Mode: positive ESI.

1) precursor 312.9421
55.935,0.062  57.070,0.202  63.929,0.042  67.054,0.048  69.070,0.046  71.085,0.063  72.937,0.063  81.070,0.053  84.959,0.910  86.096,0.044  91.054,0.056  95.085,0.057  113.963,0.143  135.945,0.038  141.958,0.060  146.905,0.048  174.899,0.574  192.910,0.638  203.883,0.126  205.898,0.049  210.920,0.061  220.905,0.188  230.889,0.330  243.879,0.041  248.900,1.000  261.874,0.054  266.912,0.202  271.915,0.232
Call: Likely inorganic or metal-containing ion. Retention time: 6.3 min.

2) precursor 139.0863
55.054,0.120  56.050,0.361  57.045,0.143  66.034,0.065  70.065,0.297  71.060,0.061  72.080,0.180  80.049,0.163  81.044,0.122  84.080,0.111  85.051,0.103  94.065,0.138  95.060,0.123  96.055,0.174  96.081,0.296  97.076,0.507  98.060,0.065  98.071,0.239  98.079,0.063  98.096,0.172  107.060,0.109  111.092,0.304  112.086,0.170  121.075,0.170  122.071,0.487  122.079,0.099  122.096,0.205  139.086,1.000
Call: C7H11N2O+; most likely C7H10N2O as [M+H]+. No structure assigned. Retention time: 4.9 min.
Annotated peaks: 139.086 precursor; 121.075 C7H9N2+ (loss of H2O); 111.092 C6H11N2+ (loss of CO); 107.060 C6H7N2+ (loss of CH4O); 98.060 C5H8NO+ (loss of C2H3N); 97.076 C5H9N2+ (loss of C2H2O); 96.081 C6H10N+ (loss of HNCO); 95.060 C5H7N2+ (loss of C2H4O); 94.065 C6H8N+ (loss of CH3NO); 84.080 C5H10N+ (loss of C2HNO); 81.044 C4H5N2+ (loss of C3H6O); 80.049 C5H6N+ (loss of C2H5NO); 72.080 C4H10N+ (loss of C3HNO); 71.060 C3H7N2+ (loss of C4H4O); 70.065 C4H8N+ (loss of C3H3NO); 66.034 C4H4N+ (loss of C3H7NO); 57.045 C2H5N2+ (loss of C5H6O); 56.050 C3H6N+ (loss of C4H5NO); 55.054 C4H7+ (loss of C3H4N2O)

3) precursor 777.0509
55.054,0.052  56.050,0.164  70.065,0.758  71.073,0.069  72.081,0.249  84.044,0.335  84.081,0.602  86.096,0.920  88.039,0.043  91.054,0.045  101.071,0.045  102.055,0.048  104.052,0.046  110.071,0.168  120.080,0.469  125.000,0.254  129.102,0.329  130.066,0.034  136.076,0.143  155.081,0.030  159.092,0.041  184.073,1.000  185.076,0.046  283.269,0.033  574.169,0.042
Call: Small ions: 136.076 C8H10NO+, 129.102 C6H13N2O+, 120.080 C8H10N+, 110.071 C5H8N3+, 86.096 C5H12N+, 84.081 C5H10N+, 84.044 C4H6NO+, 72.081 C4H10N+, 70.065 C4H8N+, 56.050 C3H6N+, 55.054 C4H7+. No formula scored well. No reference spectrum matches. Retention time: 5.7 min.

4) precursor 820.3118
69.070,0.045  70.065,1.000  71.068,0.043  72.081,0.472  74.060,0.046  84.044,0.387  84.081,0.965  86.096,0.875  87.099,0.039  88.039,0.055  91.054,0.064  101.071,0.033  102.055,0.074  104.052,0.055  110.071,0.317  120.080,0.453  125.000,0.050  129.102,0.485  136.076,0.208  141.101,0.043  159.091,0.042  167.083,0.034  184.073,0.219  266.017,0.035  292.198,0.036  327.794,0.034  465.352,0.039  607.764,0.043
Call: Small ions: 136.076 C8H10NO+, 129.102 C6H13N2O+, 120.080 C8H10N+, 110.071 C5H8N3+, 102.055 C4H8NO2+, 91.054 C7H7+, 88.039 C3H6NO2+, 86.096 C5H12N+, 84.081 C5H10N+, 84.044 C4H6NO+, 72.081 C4H10N+, 70.065 C4H8N+. No formula scored well. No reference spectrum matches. Retention time: 5.8 min.

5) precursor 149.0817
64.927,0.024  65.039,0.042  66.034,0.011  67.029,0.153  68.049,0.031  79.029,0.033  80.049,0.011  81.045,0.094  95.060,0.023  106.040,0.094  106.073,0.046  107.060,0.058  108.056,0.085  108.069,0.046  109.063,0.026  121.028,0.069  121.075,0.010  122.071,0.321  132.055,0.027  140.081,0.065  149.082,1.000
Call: C7H9N4+; most likely C7H8N4 as [M+H]+. No structure assigned. Retention time: 4.5 min.
Annotated peaks: 149.082 precursor; 132.055 C7H6N3+ (loss of NH3); 122.071 C6H8N3+ (loss of HCN); 108.069 C6H8N2+•; 108.056 C5H6N3+ (loss of C2H3N); 107.060 C6H7N2+ (loss of CH2N2); 106.040 C5H4N3+ (loss of C2H5N); 95.060 C5H7N2+ (loss of C2H2N2); 81.045 C4H5N2+ (loss of C3H4N2); 79.029 C4H3N2+ (loss of C3H6N2); 68.049 C4H6N+ (loss of C3H3N3); 67.029 C3H3N2+ (loss of C4H6N2); 65.039 C5H5+ (loss of C2H4N4)

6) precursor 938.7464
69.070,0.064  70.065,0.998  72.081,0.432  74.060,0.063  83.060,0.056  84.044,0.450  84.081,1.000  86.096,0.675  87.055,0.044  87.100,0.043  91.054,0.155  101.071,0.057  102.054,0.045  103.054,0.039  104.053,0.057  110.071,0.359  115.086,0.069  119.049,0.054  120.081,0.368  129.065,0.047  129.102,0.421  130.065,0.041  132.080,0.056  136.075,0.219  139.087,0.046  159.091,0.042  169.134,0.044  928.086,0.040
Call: Small ions: 136.075 C8H10NO+, 132.080 C9H10N+, 129.102 C6H13N2O+, 120.081 C8H10N+, 115.086 C5H11N2O+, 110.071 C5H8N3+, 101.071 C4H9N2O+, 91.054 C7H7+, 86.096 C5H12N+, 84.081 C5H10N+, 84.044 C4H6NO+, 83.060 C4H7N2+, 74.060 C3H8NO+, 72.081 C4H10N+, 70.065 C4H8N+, 69.070 C5H9+. No formula scored well. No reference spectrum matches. Retention time: 5.9 min.

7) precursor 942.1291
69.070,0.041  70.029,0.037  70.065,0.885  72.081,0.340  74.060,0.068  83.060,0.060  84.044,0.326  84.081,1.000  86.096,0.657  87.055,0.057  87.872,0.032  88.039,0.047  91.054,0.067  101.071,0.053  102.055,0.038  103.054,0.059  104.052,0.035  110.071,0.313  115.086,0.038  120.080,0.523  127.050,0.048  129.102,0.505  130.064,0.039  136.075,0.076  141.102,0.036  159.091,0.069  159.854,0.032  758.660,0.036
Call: Small ions: 159.091 C10H11N2+, 136.075 C8H10NO+, 129.102 C6H13N2O+, 120.080 C8H10N+, 110.071 C5H8N3+, 103.054 C8H7+, 101.071 C4H9N2O+, 91.054 C7H7+, 87.055 C3H7N2O+, 86.096 C5H12N+, 84.081 C5H10N+, 84.044 C4H6NO+, 83.060 C4H7N2+, 74.060 C3H8NO+, 72.081 C4H10N+, 70.065 C4H8N+. No formula scored well. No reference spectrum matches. Retention time: 6.0 min.

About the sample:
MS platform: Q Exactive
Run type: pooled QC
Method: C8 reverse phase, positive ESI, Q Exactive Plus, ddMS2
Data set: Mice GIMap Stomach Positive
Accession: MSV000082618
